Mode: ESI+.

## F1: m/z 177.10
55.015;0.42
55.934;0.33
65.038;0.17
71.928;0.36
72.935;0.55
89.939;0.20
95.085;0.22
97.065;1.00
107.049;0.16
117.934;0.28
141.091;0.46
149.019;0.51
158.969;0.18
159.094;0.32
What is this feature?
Low-mass fragments fit 107.049 C7H7O+. No confident formula. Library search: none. Retention time: 3.7 min.

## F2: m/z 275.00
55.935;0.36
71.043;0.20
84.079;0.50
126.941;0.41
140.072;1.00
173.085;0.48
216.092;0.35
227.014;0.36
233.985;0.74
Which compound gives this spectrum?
Reads as inorganic or metal-containing ion. This scan alone may not settle the call. Retention time: 3.6 min.

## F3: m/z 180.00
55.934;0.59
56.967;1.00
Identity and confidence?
Reads as inorganic or metal-containing ion. This scan alone may not settle the call. Retention time: 4.1 min.

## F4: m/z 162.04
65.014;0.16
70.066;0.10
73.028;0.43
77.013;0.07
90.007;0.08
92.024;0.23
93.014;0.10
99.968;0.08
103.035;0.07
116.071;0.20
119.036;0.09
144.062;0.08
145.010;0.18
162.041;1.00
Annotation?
Low-mass fragments fit 92.024 C4H2N3+. No confident formula. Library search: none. Retention time: 3.5 min.

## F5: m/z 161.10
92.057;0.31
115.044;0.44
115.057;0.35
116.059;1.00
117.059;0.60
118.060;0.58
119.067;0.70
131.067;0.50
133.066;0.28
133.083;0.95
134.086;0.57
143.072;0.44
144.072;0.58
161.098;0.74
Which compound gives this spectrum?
Reads as inorganic or metal-containing ion. This scan alone may not settle the call. Retention time: 3.9 min.

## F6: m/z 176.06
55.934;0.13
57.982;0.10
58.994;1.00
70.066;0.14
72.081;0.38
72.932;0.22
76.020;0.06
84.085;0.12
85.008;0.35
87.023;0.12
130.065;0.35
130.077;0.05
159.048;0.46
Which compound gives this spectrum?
Reads as inorganic or metal-containing ion. This scan alone may not settle the call. Retention time: 4.1 min.

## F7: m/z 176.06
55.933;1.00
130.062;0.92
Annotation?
Reads as inorganic or metal-containing ion. This scan alone may not settle the call. Retention time: 3.9 min.

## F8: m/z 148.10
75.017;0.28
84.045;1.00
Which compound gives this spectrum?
Reads as inorganic or metal-containing ion. This scan alone may not settle the call. Retention time: 4.1 min.

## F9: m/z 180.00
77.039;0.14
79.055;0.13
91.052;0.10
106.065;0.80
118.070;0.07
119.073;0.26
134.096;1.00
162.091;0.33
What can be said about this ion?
Reads as inorganic or metal-containing ion. This scan alone may not settle the call. Retention time: 3.6 min.

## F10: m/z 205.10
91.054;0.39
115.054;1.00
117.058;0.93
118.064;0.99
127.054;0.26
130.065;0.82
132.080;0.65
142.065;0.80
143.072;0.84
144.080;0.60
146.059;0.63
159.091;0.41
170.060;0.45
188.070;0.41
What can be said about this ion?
Low-mass fragments fit 127.054 C10H7+. No confident formula. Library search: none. Retention time: 3.9 min.

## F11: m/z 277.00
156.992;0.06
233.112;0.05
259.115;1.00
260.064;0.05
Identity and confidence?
Reads as inorganic or metal-containing ion. This scan alone may not settle the call. Retention time: 3.8 min.

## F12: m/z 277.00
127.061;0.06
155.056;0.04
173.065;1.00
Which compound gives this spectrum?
Reads as inorganic or metal-containing ion. This scan alone may not settle the call. Retention time: 3.4 min.

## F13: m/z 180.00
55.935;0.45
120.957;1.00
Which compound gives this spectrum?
Reads as inorganic or metal-containing ion. This scan alone may not settle the call. Retention time: 4.0 min.

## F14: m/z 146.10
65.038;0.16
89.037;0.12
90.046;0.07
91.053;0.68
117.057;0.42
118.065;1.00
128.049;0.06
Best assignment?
Reads as inorganic or metal-containing ion. This scan alone may not settle the call. Retention time: 3.9 min.

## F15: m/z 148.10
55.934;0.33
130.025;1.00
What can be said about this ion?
Reads as inorganic or metal-containing ion. This scan alone may not settle the call. Retention time: 3.4 min.

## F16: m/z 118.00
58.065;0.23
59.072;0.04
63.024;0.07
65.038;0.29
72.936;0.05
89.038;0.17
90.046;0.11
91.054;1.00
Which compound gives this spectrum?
Reads as inorganic or metal-containing ion. This scan alone may not settle the call. Retention time: 3.9 min.

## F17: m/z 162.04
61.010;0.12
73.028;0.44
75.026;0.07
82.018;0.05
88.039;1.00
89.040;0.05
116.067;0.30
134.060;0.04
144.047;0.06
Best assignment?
Low-mass fragments fit 88.039 C3H6NO2+, 73.028 C3H5O2+. No confident formula. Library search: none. Retention time: 4.0 min.

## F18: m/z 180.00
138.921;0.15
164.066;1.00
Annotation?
Reads as inorganic or metal-containing ion. This scan alone may not settle the call. Retention time: 3.5 min.

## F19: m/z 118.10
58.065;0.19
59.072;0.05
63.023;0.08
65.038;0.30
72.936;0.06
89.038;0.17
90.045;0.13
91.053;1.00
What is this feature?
No confident formula. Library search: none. Retention time: 3.9 min.

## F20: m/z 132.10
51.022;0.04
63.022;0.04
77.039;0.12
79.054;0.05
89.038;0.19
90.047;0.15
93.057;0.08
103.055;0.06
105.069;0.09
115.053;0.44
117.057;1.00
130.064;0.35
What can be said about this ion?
No confident formula. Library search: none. Retention time: 3.9 min.

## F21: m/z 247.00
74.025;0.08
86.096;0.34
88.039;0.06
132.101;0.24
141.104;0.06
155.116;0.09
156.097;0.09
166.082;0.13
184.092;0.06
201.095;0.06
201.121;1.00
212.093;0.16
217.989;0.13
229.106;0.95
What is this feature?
Reads as inorganic or metal-containing ion. This scan alone may not settle the call. Retention time: 4.0 min.

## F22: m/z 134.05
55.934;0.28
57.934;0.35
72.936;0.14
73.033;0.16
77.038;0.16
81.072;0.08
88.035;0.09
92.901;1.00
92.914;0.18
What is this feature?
Reads as inorganic or metal-containing ion. Retention time: 3.7 min.

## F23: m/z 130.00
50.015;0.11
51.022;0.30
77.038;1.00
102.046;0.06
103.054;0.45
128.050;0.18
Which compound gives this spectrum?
Reads as inorganic or metal-containing ion. This scan alone may not settle the call. Retention time: 3.9 min.

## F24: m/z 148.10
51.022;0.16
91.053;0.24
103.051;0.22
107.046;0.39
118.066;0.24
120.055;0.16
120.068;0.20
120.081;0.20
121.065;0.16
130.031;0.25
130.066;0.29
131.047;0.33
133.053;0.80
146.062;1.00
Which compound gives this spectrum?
No confident formula. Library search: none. Retention time: 3.8 min.

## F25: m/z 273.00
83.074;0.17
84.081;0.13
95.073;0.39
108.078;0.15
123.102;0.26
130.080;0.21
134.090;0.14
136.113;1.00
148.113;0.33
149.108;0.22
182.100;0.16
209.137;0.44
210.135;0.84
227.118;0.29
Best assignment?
No confident formula. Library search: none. Retention time: 3.7 min.

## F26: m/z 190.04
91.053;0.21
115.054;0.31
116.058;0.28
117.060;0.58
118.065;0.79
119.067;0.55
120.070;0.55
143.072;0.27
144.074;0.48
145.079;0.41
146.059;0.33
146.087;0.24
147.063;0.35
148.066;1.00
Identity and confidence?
Reads as inorganic or metal-containing ion. This scan alone may not settle the call. Retention time: 3.9 min.

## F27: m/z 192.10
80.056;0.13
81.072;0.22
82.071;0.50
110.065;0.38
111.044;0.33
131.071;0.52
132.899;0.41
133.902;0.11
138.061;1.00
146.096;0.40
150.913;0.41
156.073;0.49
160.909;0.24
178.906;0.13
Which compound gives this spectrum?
Reads as inorganic or metal-containing ion. This scan alone may not settle the call. Retention time: 3.7 min.

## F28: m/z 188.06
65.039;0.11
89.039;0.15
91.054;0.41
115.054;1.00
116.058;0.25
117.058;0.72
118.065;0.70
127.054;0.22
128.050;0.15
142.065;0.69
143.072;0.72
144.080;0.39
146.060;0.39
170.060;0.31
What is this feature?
Reads as inorganic or metal-containing ion. This scan alone may not settle the call. Retention time: 3.9 min.

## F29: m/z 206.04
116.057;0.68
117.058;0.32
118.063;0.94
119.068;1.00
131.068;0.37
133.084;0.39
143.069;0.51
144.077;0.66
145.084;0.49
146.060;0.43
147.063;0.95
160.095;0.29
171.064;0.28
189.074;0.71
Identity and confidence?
Reads as siloxane background ion. This scan alone may not settle the call. Retention time: 3.9 min.

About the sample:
Source: Mus musculus
Instrument: ABI Sciex 5600 TripleTOF
Study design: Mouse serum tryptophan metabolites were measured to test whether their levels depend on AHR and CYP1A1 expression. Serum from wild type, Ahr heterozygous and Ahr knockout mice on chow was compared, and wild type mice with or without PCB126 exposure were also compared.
Genotype: Ahr heterozygous (Ahr+/-)
Treatment: none (chow diet)
Material: serum
Sample: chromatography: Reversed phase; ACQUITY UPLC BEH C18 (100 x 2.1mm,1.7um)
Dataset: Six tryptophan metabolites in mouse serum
